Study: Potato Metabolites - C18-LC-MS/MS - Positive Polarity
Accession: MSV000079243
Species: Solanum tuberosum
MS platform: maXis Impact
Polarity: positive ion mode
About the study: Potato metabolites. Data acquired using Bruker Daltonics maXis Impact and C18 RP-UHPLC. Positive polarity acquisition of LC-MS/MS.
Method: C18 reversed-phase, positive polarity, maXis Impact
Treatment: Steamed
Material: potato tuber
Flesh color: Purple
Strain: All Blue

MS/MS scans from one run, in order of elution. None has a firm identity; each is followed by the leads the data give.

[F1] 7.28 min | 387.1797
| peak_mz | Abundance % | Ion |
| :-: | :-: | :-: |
| 84.959 | 9.50 |  |
| 87.044 | 8.07 | C4H7O2+ |
| 93.070 | 19.14 | C7H9+ |
| 95.051 | 10.68 |  |
| 105.069 | 100.00 | C8H9+ |
| 119.049 | 8.07 | C8H7O+ |
| 121.062 | 30.74 |  |
| 132.989 | 7.81 |  |
| 148.067 | 7.03 |  |
| 214.030 | 7.42 |  |
Result: Ion C22H27O6+, likely [M+H]+ of C22H26O6; structure open.
Candidates for C22H26O6 [M+H]+, with the chance of each: Cc1ccc(C2OC3COC(c4ccc(C)cc4)OC3C(C(O)CO)O2)cc1 0.39 | C=C(C)C1CCC2=CC(OC2=O)C2(C)CC2C(=O)C=C(C)C(=O)C1OC(C)=O 0.06 | Cc1ccc(C2OC3COC(c4ccccc4C)OC3C(C(O)CO)O2)cc1 0.06 | Cc1cccc(C2OC3COC(c4cccc(C)c4)OC3C(C(O)CO)O2)c1 0.04 | other 0.45

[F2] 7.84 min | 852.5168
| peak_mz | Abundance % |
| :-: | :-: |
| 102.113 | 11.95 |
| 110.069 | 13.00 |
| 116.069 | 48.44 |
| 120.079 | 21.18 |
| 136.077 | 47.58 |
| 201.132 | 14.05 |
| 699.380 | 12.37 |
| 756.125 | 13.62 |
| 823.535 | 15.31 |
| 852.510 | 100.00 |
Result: Low-mass fragments fit 136.077 C8H10NO+. Commonly read as 136.077 (tyrosine immonium), though other structures fit. No confident formula. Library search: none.

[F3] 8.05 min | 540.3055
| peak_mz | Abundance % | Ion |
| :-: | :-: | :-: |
| 104.106 | 39.79 | C5H14NO+ |
| 105.112 | 4.38 |  |
| 146.983 | 19.25 |  |
| 335.257 | 14.18 |  |
| 336.258 | 4.93 |  |
| 437.206 | 6.77 | C21H35NaO6P+ |
| 481.229 | 100.00 | C23H39NaO7P+ |
| 482.234 | 22.06 |  |
| 483.243 | 6.96 |  |
| 540.306 | 13.68 | precursor |
Result: Ion C26H48NNaO7P+, likely [M+Na]+ of C26H48NO7P; structure open.

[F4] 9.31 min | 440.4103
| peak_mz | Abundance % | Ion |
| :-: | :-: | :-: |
| 84.079 | 9.99 | C5H10N+ |
| 85.068 | 9.22 |  |
| 102.088 | 9.22 |  |
| 133.083 | 12.13 |  |
| 283.261 | 100.00 | C18H35O2+ |
| 284.267 | 15.52 |  |
| 300.294 | 19.67 |  |
| 340.319 | 91.99 | C21H42NO2+ |
| 341.321 | 14.14 |  |
| 440.407 | 46.09 | precursor |
Result: Tentative composition C27H54NO3+.

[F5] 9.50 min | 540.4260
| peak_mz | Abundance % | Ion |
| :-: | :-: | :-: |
| 102.091 | 18.66 | C5H12NO+ |
| 123.115 | 15.08 |  |
| 283.263 | 43.75 | C18H35O2+ |
| 284.263 | 7.42 |  |
| 300.287 | 5.06 | C18H38NO2+ |
| 340.320 | 100.00 | C21H42NO2+ |
| 341.324 | 32.96 |  |
| 342.323 | 5.94 |  |
| 366.335 | 9.42 | C23H44NO2+ |
| 540.426 | 33.67 | precursor |
Result: Ion C31H58NO6+, likely [M+H]+ of C31H57NO6; structure open. Likely class: Fatty Acyls.
Candidates for C31H57NO6 [M+H]+, with the chance of each: CCCCCCCCCCCCCCCC(=O)OCCN1C(C)(C)CC(OC(=O)CCC(=O)O)CC1(C)C (in silico) 0.23 | other 0.77

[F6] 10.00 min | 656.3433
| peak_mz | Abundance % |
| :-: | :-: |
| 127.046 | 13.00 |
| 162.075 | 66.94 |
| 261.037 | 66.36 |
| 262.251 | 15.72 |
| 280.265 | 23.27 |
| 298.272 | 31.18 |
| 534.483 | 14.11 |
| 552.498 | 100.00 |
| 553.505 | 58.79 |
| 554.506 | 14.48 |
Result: No confident formula. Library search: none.

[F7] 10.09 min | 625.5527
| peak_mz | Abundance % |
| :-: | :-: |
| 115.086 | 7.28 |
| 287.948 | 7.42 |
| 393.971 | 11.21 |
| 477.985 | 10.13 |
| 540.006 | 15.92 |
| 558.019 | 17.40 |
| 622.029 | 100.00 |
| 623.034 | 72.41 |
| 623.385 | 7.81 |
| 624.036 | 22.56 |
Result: Composition C37H73N2O5+; not identified further. Much of the strong signal is not assigned to this ion.

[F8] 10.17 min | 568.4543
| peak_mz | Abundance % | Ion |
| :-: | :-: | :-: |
| 102.091 | 8.81 | C5H12NO+ |
| 104.116 | 8.33 |  |
| 107.022 | 7.86 |  |
| 123.115 | 14.59 |  |
| 311.293 | 33.81 | C20H39O2+ |
| 315.010 | 8.65 |  |
| 368.351 | 100.00 | C23H46NO2+ |
| 369.355 | 39.11 |  |
| 395.393 | 8.50 |  |
| 568.456 | 31.88 | precursor |
Result: Ion C33H62NO6+, likely [M+H]+ of C33H61NO6; structure open. This scan alone may not settle the call.
Candidates for C33H61NO6 [M+H]+, with the chance of each: CCCCCCCCCCCCCCCCCC(=O)OCCN1C(C)(C)CC(OC(=O)CCC(=O)O)CC1(C)C (in silico) 0.15 | other 0.85
